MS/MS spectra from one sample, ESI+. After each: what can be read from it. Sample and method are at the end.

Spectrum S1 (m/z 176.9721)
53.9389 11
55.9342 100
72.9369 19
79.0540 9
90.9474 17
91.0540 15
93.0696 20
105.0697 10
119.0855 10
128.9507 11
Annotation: Likely inorganic or metal-containing ion. Retention 474 s.

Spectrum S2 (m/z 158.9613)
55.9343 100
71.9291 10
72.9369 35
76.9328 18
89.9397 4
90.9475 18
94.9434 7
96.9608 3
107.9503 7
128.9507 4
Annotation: Likely inorganic or metal-containing ion. Retention 475 s.

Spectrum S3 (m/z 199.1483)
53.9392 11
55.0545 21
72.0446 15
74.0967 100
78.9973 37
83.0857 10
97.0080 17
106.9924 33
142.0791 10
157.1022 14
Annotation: The ion is C15H19+. Another ion of the same compound would help confirm this. Much of the strong signal is not assigned to this ion. Retention 478 s.

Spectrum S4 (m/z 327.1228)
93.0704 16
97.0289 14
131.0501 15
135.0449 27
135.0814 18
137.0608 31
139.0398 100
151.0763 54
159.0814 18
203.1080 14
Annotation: The ion is C19H19O5+. This scan alone may not settle the call. Retention 489 s.

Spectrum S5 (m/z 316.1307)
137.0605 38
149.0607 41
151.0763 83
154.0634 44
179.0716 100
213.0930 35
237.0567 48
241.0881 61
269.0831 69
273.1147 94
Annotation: Likely calcium adduct ion: CaC12H24N2O5+. Retention 493 s.

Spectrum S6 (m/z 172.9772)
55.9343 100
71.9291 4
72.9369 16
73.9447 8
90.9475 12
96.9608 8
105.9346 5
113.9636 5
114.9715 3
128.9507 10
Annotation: Likely inorganic or metal-containing ion. Retention 479 s.

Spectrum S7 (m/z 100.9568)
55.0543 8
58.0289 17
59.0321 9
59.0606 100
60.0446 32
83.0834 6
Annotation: Not annotated. Retention 473 s.

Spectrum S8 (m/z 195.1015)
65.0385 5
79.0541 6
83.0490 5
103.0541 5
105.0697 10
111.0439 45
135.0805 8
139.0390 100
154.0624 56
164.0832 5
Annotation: The ion is C11H15O3+. Class: Phenols. Retention 477 s.

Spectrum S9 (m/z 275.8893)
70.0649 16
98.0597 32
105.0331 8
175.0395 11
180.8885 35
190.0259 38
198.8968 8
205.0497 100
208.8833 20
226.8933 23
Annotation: By mass alone: 70.0649 C4H8N+. Often a marker: 70.0649 (proline immonium); isomers are possible. Retention 462 s.

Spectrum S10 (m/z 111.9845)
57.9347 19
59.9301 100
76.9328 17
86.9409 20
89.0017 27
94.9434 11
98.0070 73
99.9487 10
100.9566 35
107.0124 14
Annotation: Likely inorganic or metal-containing ion. Retention 480 s.

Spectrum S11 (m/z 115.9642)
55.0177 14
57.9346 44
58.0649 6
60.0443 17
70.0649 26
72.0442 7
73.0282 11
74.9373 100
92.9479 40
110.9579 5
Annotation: Likely nickel adduct ion: NiC2H4NO+. Retention 482 s.

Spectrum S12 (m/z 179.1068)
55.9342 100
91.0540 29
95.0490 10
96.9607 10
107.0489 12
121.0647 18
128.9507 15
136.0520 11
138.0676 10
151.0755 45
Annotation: Main product ions: 151.0755 C9H11O2+, 91.0540 C7H7+. Ion C11H15O2+, likely [M+H]+ of C11H14O2; structure open. Much of the strong signal is not assigned to this ion. Retention 476 s.

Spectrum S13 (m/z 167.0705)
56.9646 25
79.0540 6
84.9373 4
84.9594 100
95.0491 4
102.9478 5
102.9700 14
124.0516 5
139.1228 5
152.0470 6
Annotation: Likely calcium adduct ion: CaC3H15N2O3+. Retention 472 s.

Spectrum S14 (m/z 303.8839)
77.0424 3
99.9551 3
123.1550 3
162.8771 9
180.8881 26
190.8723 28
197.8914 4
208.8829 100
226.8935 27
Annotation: Likely inorganic or metal-containing ion. Retention 463 s.

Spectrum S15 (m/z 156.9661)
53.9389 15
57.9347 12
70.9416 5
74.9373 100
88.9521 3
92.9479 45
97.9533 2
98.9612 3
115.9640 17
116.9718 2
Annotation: Likely inorganic or metal-containing ion. Retention 468 s.

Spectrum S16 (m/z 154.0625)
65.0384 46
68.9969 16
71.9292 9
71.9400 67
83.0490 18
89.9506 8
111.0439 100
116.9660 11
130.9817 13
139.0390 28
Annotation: By mass alone: 139.0390 C7H7O3+, 111.0439 C6H7O2+, 65.0384 C5H5+. Retention 478 s.

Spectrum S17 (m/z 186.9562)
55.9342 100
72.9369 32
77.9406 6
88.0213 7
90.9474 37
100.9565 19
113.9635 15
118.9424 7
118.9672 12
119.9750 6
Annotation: Likely inorganic or metal-containing ion. Retention 476 s.

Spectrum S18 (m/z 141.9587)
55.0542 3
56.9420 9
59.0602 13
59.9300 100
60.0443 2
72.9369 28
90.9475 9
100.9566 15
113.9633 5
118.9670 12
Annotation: Likely inorganic or metal-containing ion. Retention 487 s.

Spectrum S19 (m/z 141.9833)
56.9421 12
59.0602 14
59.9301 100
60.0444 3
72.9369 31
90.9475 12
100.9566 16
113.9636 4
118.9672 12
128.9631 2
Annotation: Likely inorganic or metal-containing ion. Retention 473 s.

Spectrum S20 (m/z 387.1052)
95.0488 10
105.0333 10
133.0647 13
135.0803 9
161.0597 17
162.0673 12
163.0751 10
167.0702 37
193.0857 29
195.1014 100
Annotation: Tentative formulas, best first: C18H20NaO8+ (score 0.60, explains 89%); C13H24O11P+ (score 0.31, explains 89%). If right, neutral C18H20O8, [M+Na]+. By mass alone: 167.0702 C9H11O3+, 135.0803 C9H11O+, 95.0488 C6H7O+. Retention 460 s.

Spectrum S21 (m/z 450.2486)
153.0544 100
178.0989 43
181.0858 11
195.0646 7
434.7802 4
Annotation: Assigned ions: 195.0646 C10H11O4+, 181.0858 C10H13O3+, 153.0544 C8H9O3+. Tentative composition C24H36NO7+. Retention 487 s.

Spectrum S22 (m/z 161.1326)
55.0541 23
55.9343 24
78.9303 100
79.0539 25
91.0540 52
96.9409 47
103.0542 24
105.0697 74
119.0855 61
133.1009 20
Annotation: Tentative composition C12H17+. Retention 480 s.
Chance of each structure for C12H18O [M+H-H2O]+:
1-ethenyl-2-methyl-5-prop-1-en-2-ylcyclohex-2-en-1-ol, C=CC1(O)CC(C(=C)C)CC=C1C: 0.09
CC1(C)C2CC=C(C3(O)CC3)C1C2: 0.09
3-(6,6-dimethyl-2-bicyclo[3.1.1]hept-2-enyl)prop-2-en-1-ol, CC1(C)C2CC=C(C=CCO)C1C2: 0.03
not listed: 0.79

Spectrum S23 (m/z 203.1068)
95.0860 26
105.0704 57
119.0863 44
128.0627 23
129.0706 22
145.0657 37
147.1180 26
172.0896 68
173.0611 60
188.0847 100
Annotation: The ion is C13H15O2+. Another ion of the same compound would help confirm this. Retention 484 s.

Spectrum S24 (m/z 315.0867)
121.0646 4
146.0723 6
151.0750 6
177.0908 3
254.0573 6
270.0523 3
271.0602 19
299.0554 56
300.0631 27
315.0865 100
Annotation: [M+H]+ of C17H14O6; probably 4'-methylchrysoeriol, COc1ccc(-c2cc(=O)c3c(O)cc(O)cc3o2)cc1OC or a near isomer. Class: Flavonoids. Retention 492 s.
Chance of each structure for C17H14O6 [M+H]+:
4'-methylchrysoeriol, COc1ccc(-c2cc(=O)c3c(O)cc(O)cc3o2)cc1OC: 0.42
not listed: 0.58

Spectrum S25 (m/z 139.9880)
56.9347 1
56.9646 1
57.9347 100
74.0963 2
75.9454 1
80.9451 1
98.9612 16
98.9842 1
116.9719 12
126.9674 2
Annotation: Likely inorganic or metal-containing ion. Retention 490 s.

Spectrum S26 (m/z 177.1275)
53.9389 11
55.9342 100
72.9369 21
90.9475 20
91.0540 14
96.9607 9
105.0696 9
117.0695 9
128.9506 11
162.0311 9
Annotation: By mass alone: 117.0695 C9H9+, 105.0696 C8H9+, 91.0540 C7H7+. Retention 475 s.

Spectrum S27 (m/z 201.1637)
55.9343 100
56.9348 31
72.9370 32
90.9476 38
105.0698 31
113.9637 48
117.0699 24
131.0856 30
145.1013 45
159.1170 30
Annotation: Tentative composition C15H21+. Retention 476 s.

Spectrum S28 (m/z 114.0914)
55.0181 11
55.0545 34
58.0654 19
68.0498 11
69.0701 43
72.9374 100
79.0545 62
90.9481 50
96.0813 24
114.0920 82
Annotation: Fragments: 96.0813 C6H10N+, 79.0545 C6H7+, 69.0701 C5H9+, 68.0498 C4H6N+, 58.0654 C3H8N+, 55.0545 C4H7+. Ion C6H12NO+, likely [M+H]+ of C6H11NO; structure open. Retention 484 s.
Chance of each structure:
Caprolactam, OC1=NCCCCC1 as [M+H]+: 0.12
Aminocaproic acid, NCCCCCC(=O)O as [M+H-H2O]+: 0.04
Leucine, CC(C)CC(N)C(=O)O as [M+H-H2O]+: 0.04
3-iminohexan-2-one, CCCC(=N)C(C)=O as [M+H]+: 0.03
not listed: 0.77

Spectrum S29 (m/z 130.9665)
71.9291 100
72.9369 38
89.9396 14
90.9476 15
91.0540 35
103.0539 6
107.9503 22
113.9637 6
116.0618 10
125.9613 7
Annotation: Likely inorganic or metal-containing ion. Retention 477 s.

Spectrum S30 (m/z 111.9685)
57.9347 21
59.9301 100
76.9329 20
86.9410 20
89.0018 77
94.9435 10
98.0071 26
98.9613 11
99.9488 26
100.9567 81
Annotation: Likely inorganic or metal-containing ion. Retention 463 s.

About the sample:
Sample origin: Piper
Mass spectrometer: Orbitrap ID-X
Preparation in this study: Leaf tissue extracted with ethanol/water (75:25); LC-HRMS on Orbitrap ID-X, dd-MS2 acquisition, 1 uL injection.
Sample: material: leaf; method: LC-HRMS Orbitrap ID-X, dd-MS2, 1 uL injection; extract: ethanol/water 75:25
Project: Piper Plants LC-HRMS Screening
